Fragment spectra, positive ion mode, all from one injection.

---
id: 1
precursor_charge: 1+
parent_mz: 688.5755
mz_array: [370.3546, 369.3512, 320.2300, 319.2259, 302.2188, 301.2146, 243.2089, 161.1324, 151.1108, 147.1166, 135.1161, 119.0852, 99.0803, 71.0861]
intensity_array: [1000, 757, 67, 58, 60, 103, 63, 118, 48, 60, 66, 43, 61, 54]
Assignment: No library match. Formula: undetermined. Fragments with one fitting formula: 161.1324 C12H17+, 147.1166 C11H15+, 135.1161 C10H15+, 99.0803 C6H11O+, 71.0861 C5H11+.

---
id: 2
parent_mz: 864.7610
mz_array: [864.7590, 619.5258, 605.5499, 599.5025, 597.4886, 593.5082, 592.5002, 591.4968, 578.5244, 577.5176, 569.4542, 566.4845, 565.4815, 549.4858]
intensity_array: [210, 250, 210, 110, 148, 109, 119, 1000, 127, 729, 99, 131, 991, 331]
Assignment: Best ion formula, uncertain: C53H102NO7+.
Assigned peaks: 864.7590 C53H102NO7+ precursor; 605.5499 C39H73O4+; 591.4968 C37H67O5+; 577.5176 C37H69O4+; 565.4815 C35H65O5+; 549.4858 C35H65O4+

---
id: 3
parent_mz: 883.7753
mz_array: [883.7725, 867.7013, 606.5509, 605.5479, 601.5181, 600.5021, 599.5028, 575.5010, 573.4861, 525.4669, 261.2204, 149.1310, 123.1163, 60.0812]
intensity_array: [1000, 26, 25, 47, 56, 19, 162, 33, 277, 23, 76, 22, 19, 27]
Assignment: C57H103O6+; most likely C57H102O6 as [M+H]+. No structure assigned.
Assigned peaks: 883.7725 C57H103O6+ precursor; 605.5479 C39H73O4+; 601.5181 C39H69O4+; 599.5028 C39H67O4+; 575.5010 C37H67O4+; 573.4861 C37H65O4+; 525.4669 C36H61O2+; 261.2204 C18H29O+; 123.1163 C9H15+

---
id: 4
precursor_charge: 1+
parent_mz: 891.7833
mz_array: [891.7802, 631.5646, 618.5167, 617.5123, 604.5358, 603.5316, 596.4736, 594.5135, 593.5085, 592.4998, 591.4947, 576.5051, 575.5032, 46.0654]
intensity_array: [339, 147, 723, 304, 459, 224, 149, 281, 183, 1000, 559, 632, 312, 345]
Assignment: Best ion formula, uncertain: C55H104NO7+. What was isolated is the M+1 isotope of that ion.

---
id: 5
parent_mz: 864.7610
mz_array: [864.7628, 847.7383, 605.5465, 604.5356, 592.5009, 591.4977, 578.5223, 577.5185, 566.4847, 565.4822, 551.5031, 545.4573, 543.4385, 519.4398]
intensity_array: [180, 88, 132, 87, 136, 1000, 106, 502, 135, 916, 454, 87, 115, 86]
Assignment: Best ion formula, uncertain: C53H102NO7+.
Assigned peaks: 864.7628 C53H102NO7+ precursor; 847.7383 C53H99O7+ (NH3 lost); 591.4977 C37H67O5+; 577.5185 C37H69O4+; 565.4822 C35H65O5+; 551.5031 C35H67O4+; 519.4398 C33H59O4+

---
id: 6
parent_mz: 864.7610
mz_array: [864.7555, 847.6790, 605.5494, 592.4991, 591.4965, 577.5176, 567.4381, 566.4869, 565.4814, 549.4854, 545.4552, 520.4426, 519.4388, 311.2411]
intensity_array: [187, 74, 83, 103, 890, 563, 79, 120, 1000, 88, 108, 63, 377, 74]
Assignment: Best ion formula, uncertain: C53H102NO7+.
Assigned peaks: 864.7555 C53H102NO7+ precursor; 605.5494 C39H73O4+; 591.4965 C37H67O5+; 577.5176 C37H69O4+; 565.4814 C35H65O5+; 549.4854 C35H65O4+; 519.4388 C33H59O4+

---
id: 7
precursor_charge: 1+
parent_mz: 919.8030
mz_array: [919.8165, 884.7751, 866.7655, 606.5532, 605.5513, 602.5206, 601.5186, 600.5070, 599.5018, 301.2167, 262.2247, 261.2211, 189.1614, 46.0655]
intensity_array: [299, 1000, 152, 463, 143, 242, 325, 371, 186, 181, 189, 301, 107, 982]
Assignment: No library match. Formula: undetermined. Fragments with one fitting formula: 46.0655 C2H8N+.

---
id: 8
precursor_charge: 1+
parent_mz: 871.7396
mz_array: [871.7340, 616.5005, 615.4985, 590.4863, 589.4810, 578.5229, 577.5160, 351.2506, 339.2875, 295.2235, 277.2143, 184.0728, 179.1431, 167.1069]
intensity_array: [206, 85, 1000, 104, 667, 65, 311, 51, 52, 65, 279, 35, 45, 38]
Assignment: Best ion formula, uncertain: C55H99O7+.
Assigned peaks: 871.7340 C55H99O7+ precursor; 615.4985 C39H67O5+; 589.4810 C37H65O5+; 577.5160 C37H69O4+; 339.2875 C21H39O3+; 179.1431 C12H19O+

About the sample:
Sample origin: Homo sapiens
Instrument: 6545 Q-TOF LC/MS
Study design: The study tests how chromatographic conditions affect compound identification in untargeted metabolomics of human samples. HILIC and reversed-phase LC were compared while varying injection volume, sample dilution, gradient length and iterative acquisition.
This injection: dose: 10 uL injection
Data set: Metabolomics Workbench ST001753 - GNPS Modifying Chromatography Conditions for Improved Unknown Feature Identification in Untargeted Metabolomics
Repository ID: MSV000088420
